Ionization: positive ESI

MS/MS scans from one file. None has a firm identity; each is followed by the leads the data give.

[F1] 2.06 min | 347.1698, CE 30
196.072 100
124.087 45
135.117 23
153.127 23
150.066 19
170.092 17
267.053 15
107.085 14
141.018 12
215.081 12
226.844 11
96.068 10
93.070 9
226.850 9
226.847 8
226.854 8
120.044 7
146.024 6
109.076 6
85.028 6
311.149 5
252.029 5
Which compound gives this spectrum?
Composition C16H27O8+; not identified further. Another ion of the same compound would help confirm this.

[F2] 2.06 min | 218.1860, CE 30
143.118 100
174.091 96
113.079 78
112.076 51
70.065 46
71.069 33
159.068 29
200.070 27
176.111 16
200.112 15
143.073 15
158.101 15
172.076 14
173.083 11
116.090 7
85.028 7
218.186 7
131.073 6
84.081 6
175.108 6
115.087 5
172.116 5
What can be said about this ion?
By mass alone: 143.118 C7H15N2O+, 84.081 C5H10N+, 70.065 C4H8N+.

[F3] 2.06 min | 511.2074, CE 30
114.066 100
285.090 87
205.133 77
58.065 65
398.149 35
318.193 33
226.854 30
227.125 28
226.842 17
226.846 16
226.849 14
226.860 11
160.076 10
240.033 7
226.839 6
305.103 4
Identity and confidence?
By mass alone: 114.066 C4H8N3O+, 58.065 C3H8N+.

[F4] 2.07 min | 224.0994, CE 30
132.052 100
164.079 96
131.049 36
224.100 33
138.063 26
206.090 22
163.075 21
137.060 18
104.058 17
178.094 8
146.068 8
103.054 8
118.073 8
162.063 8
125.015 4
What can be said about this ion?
Composition C12H15O4+; not identified further. The selected precursor is its M+1 isotope peak.

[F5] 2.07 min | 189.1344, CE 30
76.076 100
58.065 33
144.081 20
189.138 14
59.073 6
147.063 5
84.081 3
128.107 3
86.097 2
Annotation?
Likely formula C7H16N4O2 ([M+H]+, ion C7H17N4O2+). Estimated probability 0.74.
Peak formulas, by exact mass: 58.065 = C3H8N+ | 76.076 = C3H10NO+

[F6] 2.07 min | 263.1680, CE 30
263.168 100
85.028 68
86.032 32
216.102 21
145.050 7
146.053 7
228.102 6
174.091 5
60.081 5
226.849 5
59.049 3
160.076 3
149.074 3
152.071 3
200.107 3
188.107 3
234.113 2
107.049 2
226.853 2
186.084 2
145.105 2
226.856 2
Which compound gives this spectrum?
Composition C12H24NO5+; not identified further. The selected precursor is its M+1 isotope peak. Estimated probability 0.98.

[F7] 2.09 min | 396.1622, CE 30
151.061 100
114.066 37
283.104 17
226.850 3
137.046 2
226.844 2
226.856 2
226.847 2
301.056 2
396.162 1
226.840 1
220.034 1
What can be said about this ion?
By mass alone: 151.061 C6H7N4O+, 114.066 C4H8N3O+. Candidate ion formulas, none certain: C15H22N7O6+ 0.14.

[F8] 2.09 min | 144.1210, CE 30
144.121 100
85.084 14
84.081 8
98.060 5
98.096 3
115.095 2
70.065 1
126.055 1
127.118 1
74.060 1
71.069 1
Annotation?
Composition C7H15N2O+; not identified further. The selected precursor is its M+1 isotope peak. Estimated probability 0.96.

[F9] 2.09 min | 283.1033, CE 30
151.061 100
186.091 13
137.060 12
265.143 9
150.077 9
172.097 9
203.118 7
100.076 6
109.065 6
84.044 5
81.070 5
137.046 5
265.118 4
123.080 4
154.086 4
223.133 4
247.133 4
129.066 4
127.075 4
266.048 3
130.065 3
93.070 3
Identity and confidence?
Likely formula C11H14N4O5 ([M+H]+, ion C11H15N4O5+). Another ion of the same compound would help confirm this. Estimated probability 0.82.
Peak formulas, by exact mass: 81.070 = C6H9+ | 84.044 = C4H6NO+ | 100.076 = C5H10NO+ | 109.065 = C7H9O+ | 123.080 = C8H11O+ | 137.046 = C5H5N4O+ | 137.060 = C8H9O2+ | 151.061 = C6H7N4O+ | 154.086 = C8H12NO2+ | 172.097 = C8H14NO3+

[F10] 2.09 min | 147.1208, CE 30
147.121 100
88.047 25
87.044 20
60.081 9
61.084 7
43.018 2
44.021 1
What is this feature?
Neutral losses: C3H9N to 88.047.

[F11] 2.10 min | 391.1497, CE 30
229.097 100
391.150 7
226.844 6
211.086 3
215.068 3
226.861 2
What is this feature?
Tentative composition C19H23N2O7+. Estimated probability 0.66.
Chance of each structure for C19H22N2O7 [M+H]+: COc1ccc2c([nH]c3c(C)nccc32)c1OC1OC(CO)C(O)C(O)C1O (0.14) | other (0.86)
Peak formulas, by exact mass: 229.097 = C13H13N2O2+ | 391.150 = C19H23N2O7+ precursor

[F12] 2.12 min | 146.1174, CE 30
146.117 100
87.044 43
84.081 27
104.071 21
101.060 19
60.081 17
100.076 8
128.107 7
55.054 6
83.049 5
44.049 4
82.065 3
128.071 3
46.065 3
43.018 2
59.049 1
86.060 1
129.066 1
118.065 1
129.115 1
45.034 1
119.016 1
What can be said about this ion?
Tentative composition C7H16NO2+. The call may need more than this one scan. Estimated probability 0.84.
Peak formulas, by exact mass: 43.018 = C2H3O+ | 44.049 = C2H6N+ | 46.065 = C2H8N+ | 55.054 = C4H7+ | 60.081 = C3H10N+ | 82.065 = C5H8N+ | 83.049 = C5H7O+ | 84.081 = C5H10N+ | 87.044 = C4H7O2+ | 100.076 = C5H10NO+ | 101.060 = C5H9O2+ | 104.071 = C4H10NO2+ | 128.107 = C7H14NO+ | 146.117 = C7H16NO2+ precursor

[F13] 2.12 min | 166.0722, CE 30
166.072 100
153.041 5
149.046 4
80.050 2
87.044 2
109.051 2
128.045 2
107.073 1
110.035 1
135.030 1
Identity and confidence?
Likely formula C6H7N5O ([M+H]+, ion C6H8N5O+). Class: Imidazopyrimidines. Estimated probability 0.94.
Chance of each structure for C6H7N5O [M+H]+: 1-Methylguanine, Cn1c(N)nc2nc[nH]c2c1=O (0.36) | O6-MeG, COc1nc(N)nc2nc[nH]c12 (0.09) | Cn1c(=O)[nH]c2[nH]cnc2c1=N (0.05) | 2-(methylamino)-1,7-dihydropurin-6-one, CNc1nc2nc[nH]c2c(=O)[nH]1 (0.03) | other (0.47)
Peak formulas, by exact mass: 109.051 = C4H5N4+ | 110.035 = C4H4N3O+ | 135.030 = C5H3N4O+ | 149.046 = C6H5N4O+ | 166.072 = C6H8N5O+ precursor

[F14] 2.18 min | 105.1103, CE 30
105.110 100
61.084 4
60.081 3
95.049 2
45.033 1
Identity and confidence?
Composition C5H14NO+; not identified further. The selected precursor is its M+1 isotope peak.

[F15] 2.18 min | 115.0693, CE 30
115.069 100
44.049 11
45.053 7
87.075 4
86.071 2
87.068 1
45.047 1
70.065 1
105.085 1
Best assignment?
Composition C4H8N3O+; not identified further. The selected precursor is its M+1 isotope peak.

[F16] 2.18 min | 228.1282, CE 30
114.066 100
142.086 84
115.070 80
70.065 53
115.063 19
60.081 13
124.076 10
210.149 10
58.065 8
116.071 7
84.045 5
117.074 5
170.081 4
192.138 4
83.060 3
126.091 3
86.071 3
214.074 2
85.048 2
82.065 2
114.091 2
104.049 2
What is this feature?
Tentative composition C8H15N6O2+. The selected precursor is its M+1 isotope peak. Estimated probability 0.86.

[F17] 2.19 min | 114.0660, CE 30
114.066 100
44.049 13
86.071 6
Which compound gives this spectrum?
[M+H]+ of C4H7N3O; a weak lead is Creatinine, CN1CC(=O)NC1=N or something close to it. Estimated probability 0.59.
Chance of each structure for C4H7N3O [M+H]+: Creatinine, CN1CC(=O)NC1=N (0.42) | other (0.58)
Peak formulas, by exact mass: 44.049 = C2H6N+ | 86.071 = C3H8N3+ | 114.066 = C4H8N3O+ precursor

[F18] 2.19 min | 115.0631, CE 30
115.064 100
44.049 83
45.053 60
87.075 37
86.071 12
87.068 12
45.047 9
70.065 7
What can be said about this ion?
Neutral losses: CO to 87.068. By mass alone: 70.065 C4H8N+, 44.049 C2H6N+.

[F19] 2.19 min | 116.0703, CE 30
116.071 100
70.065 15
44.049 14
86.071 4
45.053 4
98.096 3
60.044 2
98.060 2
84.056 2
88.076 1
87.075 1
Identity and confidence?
Likely formula C5H9NO2 ([M+H]+, ion C5H10NO2+). Estimated probability 0.74.
Chance of each structure for C5H9NO2 [M+H]+: Proline, O=C(O)C1CCCN1 (0.18) | other (0.82)
Peak formulas, by exact mass: 44.049 = C2H6N+ | 60.044 = C2H6NO+ | 70.065 = C4H8N+ | 98.060 = C5H8NO+ | 116.071 = C5H10NO2+ precursor

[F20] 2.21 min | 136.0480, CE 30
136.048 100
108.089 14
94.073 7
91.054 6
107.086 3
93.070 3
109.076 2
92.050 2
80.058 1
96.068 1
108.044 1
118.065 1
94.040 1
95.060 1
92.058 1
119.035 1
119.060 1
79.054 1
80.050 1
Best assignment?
Composition C4H7N3NaO+; not identified further. Another ion of the same compound would help confirm this.

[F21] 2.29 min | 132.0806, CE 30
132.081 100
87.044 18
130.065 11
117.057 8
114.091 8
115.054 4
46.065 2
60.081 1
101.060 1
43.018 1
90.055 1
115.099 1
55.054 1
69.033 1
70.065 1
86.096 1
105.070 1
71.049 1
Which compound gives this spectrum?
Composition C9H10N+; not identified further. Possibly formed in the source.

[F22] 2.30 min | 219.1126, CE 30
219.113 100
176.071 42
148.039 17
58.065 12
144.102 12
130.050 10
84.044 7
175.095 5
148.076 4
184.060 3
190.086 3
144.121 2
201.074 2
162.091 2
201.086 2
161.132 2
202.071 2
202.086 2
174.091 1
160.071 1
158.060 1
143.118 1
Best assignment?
Likely formula C12H14N2O2 ([M+H]+, ion C12H15N2O2+). Estimated probability 0.85.
Chance of each structure for C12H14N2O2 [M+H]+: 1-(1,4-benzodioxin-5-yl)piperazine, C1=COc2c(cccc2N2CCNCC2)O1 (0.10) | other (0.90)
Peak formulas, by exact mass: 58.065 = C3H8N+ | 84.044 = C4H6NO+ | 148.039 = C8H6NO2+ | 148.076 = C9H10NO+ | 162.091 = C10H12NO+ | 176.071 = C10H10NO2+ | 190.086 = C11H12NO2+ | 219.113 = C12H15N2O2+ precursor
